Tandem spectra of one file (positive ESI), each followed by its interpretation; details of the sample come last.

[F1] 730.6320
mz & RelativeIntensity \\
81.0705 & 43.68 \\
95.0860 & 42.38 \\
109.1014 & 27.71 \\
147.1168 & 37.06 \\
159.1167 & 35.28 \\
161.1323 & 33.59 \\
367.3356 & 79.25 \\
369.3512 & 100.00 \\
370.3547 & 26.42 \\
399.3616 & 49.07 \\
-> Ion C46H84NO5+, likely [M+NH4]+ of C46H80O5; structure open. Retention 11.3 min.

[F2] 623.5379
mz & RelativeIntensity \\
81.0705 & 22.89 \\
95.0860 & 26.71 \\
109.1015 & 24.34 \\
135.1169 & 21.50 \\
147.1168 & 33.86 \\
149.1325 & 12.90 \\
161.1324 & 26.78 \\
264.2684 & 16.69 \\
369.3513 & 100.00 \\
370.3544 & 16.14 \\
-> A weak lead: CE 15:2;O, C42H70O3, [M+H]+. Retention 11.4 min.

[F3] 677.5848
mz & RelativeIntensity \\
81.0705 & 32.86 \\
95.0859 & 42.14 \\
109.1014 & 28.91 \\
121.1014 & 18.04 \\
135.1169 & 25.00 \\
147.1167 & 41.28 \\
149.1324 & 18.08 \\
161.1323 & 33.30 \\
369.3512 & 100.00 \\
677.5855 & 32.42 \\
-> Assigned ions: 369.3512 C27H45+, 161.1323 C12H17+, 147.1167 C11H15+, 95.0859 C7H11+. Best ion formula, uncertain: C46H77O3+. Retention 11.4 min.
Structure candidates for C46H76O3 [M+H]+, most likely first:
- CCCCCCc1oc(CCCCCCC(=O)OC2CCC3(C)C(=CCC4C3CCC3(C)C(C(C)CCCC(C)C)CCC43)C2)c(C)c1C, p=0.11
- CCCCc1oc(CCCCCCCCC(=O)OC2CCC3(C)C(=CCC4C3CCC3(C)C(C(C)CCCC(C)C)CCC43)C2)c(C)c1C, p=0.05
- none of these, p=0.84

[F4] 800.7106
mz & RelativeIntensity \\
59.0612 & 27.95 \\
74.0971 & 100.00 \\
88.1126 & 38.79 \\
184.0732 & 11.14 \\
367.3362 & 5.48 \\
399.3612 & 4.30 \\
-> Low-mass fragments fit 88.1126 C5H14N+, 74.0971 C4H12N+, 59.0612 C2H7N2+. Retention 11.4 min.

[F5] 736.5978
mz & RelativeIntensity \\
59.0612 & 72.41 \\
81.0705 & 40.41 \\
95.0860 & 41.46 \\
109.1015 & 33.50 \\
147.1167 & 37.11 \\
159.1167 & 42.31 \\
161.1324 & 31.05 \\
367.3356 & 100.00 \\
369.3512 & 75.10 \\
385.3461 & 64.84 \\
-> Low-mass fragments fit 159.1167 C12H15+, 147.1167 C11H15+, 95.0860 C7H11+, 81.0705 C6H9+, 59.0612 C2H7N2+. Retention 11.3 min.

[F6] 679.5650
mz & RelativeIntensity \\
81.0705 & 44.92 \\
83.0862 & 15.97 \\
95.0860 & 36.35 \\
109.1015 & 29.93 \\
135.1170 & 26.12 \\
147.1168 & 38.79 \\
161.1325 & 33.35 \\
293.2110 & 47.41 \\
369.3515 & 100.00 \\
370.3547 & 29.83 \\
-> Best ion formula, uncertain: C45H75O4+. Retention 11.3 min.

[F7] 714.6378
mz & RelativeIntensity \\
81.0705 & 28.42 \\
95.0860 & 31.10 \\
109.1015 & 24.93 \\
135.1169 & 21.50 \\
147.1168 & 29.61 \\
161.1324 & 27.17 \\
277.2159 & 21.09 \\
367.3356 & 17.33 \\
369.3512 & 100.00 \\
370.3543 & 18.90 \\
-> Best ion formula, uncertain: C46H84NO4+. Retention 11.4 min.

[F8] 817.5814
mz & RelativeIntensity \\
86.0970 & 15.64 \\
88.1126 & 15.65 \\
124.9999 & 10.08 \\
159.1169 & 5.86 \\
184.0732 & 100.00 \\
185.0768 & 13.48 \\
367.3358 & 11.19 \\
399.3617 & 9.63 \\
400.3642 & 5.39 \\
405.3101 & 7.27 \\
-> Low-mass fragments fit 159.1169 C12H15+, 88.1126 C5H14N+, 86.0970 C5H12N+. Retention 11.4 min.

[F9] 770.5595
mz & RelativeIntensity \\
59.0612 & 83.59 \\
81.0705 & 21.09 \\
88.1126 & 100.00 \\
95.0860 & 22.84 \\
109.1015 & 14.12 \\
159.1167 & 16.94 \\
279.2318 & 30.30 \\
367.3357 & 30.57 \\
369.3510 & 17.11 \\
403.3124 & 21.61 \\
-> Low-mass fragments fit 159.1167 C12H15+, 95.0860 C7H11+, 88.1126 C5H14N+, 81.0705 C6H9+, 59.0612 C2H7N2+. Retention 11.4 min.

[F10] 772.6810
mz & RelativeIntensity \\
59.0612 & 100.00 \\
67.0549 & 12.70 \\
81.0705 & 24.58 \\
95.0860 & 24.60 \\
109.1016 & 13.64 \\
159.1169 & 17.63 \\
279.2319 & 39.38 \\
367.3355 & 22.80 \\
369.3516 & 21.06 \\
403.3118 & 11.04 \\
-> Low-mass fragments fit 159.1169 C12H15+, 109.1016 C8H13+, 95.0860 C7H11+, 81.0705 C6H9+, 59.0612 C2H7N2+. Retention 11.3 min.

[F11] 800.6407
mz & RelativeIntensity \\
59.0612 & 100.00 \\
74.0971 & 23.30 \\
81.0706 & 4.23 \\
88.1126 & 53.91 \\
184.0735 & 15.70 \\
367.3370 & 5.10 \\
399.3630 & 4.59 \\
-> Low-mass fragments fit 88.1126 C5H14N+, 74.0971 C4H12N+, 59.0612 C2H7N2+. Retention 11.3 min.

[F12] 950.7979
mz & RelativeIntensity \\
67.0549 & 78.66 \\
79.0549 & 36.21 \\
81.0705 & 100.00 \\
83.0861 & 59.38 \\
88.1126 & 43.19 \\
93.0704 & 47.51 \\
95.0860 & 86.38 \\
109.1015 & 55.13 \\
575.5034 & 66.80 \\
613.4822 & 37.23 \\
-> Low-mass fragments fit 109.1015 C8H13+, 95.0860 C7H11+, 83.0861 C6H11+, 81.0705 C6H9+, 67.0549 C5H7+. Retention 11.4 min.

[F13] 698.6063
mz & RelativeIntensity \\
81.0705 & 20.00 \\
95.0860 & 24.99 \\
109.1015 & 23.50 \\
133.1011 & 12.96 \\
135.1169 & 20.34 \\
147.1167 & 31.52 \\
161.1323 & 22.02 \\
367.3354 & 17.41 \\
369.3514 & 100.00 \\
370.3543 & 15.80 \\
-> Ion C45H80NO4+, likely [M+NH4]+ of C45H76O4; structure open. Retention 11.4 min.

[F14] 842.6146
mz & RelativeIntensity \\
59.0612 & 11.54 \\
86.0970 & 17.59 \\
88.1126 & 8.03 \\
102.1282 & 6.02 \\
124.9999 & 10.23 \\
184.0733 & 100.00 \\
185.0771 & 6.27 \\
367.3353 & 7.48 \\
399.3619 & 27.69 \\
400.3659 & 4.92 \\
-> Low-mass fragments fit 102.1282 C6H16N+, 88.1126 C5H14N+, 86.0970 C5H12N+, 59.0612 C2H7N2+. Retention 11.3 min.

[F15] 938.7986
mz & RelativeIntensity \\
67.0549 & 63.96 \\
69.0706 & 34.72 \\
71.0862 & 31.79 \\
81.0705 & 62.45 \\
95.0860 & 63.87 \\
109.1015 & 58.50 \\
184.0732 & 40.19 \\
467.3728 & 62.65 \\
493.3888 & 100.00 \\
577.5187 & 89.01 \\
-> Low-mass fragments fit 109.1015 C8H13+, 95.0860 C7H11+, 81.0705 C6H9+, 69.0706 C5H9+, 67.0549 C5H7+. Retention 11.4 min.

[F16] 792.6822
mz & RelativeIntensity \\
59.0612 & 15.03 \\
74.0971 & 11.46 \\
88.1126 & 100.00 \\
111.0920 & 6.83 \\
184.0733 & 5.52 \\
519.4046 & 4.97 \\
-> Low-mass fragments fit 111.0920 C6H11N2+, 88.1126 C5H14N+, 74.0971 C4H12N+, 59.0612 C2H7N2+. Retention 11.3 min.

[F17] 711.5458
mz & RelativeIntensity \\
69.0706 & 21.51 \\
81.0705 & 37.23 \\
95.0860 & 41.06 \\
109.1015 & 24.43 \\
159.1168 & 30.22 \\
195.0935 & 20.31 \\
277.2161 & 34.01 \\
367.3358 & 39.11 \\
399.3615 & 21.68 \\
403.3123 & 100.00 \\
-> Low-mass fragments fit 159.1168 C12H15+, 109.1015 C8H13+, 95.0860 C7H11+, 81.0705 C6H9+, 69.0706 C5H9+. Retention 11.3 min.

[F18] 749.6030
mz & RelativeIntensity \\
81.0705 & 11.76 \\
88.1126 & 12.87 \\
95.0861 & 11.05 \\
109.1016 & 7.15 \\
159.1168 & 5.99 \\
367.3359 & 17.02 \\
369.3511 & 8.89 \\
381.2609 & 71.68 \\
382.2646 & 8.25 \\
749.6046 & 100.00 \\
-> Best ion formula, uncertain: C47H82NaO5+. Another ion of the same compound would help confirm this. Retention 11.4 min.

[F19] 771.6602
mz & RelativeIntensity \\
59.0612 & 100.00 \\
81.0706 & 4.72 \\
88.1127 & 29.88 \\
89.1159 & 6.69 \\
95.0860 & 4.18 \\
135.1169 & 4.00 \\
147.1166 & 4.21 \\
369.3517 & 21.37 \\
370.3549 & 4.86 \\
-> Best ion formula, uncertain: C48H87N2O5+. Another ion of the same compound would help confirm this. Retention 11.3 min.

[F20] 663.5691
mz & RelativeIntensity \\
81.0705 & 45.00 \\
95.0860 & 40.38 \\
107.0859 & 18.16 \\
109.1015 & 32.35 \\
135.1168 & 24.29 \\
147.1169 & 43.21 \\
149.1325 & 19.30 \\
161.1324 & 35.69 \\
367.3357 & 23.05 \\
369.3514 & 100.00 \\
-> Ion C45H75O3+, likely [M+H]+ of C45H74O3; structure open. Retention 11.4 min.

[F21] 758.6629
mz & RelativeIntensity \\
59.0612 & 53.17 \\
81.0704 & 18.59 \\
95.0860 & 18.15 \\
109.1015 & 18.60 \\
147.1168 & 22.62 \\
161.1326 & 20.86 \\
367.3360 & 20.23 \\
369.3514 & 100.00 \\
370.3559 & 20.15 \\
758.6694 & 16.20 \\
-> Low-mass fragments fit 161.1326 C12H17+, 147.1168 C11H15+, 109.1015 C8H13+, 81.0704 C6H9+, 59.0612 C2H7N2+. Retention 11.4 min.

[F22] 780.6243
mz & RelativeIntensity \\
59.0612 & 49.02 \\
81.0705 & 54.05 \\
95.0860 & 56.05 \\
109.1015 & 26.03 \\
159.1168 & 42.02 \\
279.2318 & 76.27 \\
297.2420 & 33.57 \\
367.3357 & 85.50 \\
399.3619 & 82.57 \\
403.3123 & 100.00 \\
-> Low-mass fragments fit 159.1168 C12H15+, 109.1015 C8H13+, 95.0860 C7H11+, 81.0705 C6H9+, 59.0612 C2H7N2+. Retention 11.3 min.

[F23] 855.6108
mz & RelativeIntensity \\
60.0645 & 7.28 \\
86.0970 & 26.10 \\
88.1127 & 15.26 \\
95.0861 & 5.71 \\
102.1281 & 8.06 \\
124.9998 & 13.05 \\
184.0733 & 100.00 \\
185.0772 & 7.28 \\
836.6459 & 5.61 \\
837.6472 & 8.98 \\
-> Low-mass fragments fit 102.1281 C6H16N+, 95.0861 C7H11+, 88.1127 C5H14N+, 86.0970 C5H12N+. Retention 11.3 min.

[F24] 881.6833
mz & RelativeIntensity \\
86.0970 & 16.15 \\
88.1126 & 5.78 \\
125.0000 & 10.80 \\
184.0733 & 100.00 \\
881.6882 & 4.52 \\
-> Low-mass fragments fit 88.1126 C5H14N+, 86.0970 C5H12N+. Retention 11.3 min.

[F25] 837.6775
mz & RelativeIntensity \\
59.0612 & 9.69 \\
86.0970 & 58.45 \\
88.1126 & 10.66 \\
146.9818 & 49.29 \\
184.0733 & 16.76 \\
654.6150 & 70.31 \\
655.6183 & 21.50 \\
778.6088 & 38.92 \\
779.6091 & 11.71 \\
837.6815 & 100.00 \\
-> Ion C47H95N2NaO6P+, likely [M+Na]+ of C47H95N2O6P; structure open. Retention 11.3 min.

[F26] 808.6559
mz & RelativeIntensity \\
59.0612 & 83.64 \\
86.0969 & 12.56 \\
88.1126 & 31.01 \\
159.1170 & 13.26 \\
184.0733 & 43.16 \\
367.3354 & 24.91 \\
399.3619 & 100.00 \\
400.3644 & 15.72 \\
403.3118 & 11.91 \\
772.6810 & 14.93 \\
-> Neutral losses: HCl to 772.6810. Low-mass fragments fit 159.1170 C12H15+, 88.1126 C5H14N+, 86.0969 C5H12N+, 59.0612 C2H7N2+. Retention 11.4 min.

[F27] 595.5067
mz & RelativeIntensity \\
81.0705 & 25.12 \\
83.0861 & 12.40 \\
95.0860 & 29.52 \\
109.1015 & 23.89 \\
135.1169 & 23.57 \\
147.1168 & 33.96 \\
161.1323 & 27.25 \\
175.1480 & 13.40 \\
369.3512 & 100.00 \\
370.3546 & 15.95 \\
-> Tentative formulas, best first: C40H67O3+ 0.60; C35H67N2O5+ 0.17. Top candidate: [M+H]+ of C40H66O3. Low-mass fragments fit 147.1168 C11H15+, 135.1169 C10H15+, 109.1015 C8H13+, 95.0860 C7H11+, 81.0705 C6H9+. Retention 11.4 min.

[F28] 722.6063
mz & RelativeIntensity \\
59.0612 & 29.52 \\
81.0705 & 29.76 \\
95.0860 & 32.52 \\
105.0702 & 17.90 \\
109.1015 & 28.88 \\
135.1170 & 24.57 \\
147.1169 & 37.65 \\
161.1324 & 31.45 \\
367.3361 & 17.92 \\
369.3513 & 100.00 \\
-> Likely the lipid CE 20:4;O2 (C47H76O4, [M+NH4]+). Retention 11.3 min.

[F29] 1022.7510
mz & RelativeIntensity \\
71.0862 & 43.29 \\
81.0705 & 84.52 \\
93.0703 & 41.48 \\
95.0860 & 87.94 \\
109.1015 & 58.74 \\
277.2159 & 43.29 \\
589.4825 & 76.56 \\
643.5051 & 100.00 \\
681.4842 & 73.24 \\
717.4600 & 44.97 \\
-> Low-mass fragments fit 109.1015 C8H13+, 95.0860 C7H11+, 93.0703 C7H9+, 81.0705 C6H9+, 71.0862 C5H11+. Retention 11.3 min.

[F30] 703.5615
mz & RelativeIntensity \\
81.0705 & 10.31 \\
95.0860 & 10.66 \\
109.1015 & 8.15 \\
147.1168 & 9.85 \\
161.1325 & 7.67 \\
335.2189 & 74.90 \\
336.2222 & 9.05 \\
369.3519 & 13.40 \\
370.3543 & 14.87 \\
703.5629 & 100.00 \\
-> Ion C45H76NaO4+, likely [M+Na]+ of C45H76O4; structure open. Likely class: Steroids and steroid derivatives. This scan alone may not settle the call. Retention 11.4 min.

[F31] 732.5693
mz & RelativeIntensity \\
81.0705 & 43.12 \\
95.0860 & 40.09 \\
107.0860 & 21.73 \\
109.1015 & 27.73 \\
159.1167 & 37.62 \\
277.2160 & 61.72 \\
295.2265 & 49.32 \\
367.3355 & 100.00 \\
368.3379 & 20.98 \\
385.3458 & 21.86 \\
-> Low-mass fragments fit 159.1167 C12H15+, 109.1015 C8H13+, 107.0860 C8H11+, 95.0860 C7H11+, 81.0705 C6H9+. Retention 11.3 min.

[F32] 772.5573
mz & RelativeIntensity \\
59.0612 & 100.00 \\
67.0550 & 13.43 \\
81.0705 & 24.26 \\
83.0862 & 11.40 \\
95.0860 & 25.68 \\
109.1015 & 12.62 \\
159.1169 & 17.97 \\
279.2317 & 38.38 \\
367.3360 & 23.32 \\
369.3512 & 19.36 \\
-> Low-mass fragments fit 159.1169 C12H15+, 95.0860 C7H11+, 81.0705 C6H9+, 67.0550 C5H7+, 59.0612 C2H7N2+. Retention 11.3 min.

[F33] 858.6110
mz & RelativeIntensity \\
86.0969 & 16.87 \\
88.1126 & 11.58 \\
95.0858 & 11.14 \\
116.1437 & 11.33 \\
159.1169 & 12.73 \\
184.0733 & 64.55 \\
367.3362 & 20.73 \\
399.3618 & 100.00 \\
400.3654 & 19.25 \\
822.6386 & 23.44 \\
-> Best ion formula, uncertain: C47H91KNNaO6P+. Another ion of the same compound would help confirm this. Retention 11.3 min.

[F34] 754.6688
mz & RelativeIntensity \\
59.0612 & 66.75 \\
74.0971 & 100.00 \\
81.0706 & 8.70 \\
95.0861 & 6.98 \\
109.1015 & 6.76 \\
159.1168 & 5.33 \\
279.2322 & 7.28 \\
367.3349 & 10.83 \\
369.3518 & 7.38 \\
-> Low-mass fragments fit 109.1015 C8H13+, 95.0861 C7H11+, 81.0706 C6H9+, 74.0971 C4H12N+, 59.0612 C2H7N2+. Retention 11.3 min.

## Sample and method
Source: Homo sapiens
Extract: chloroform/methanol (2:1)
Material: plasma
Title: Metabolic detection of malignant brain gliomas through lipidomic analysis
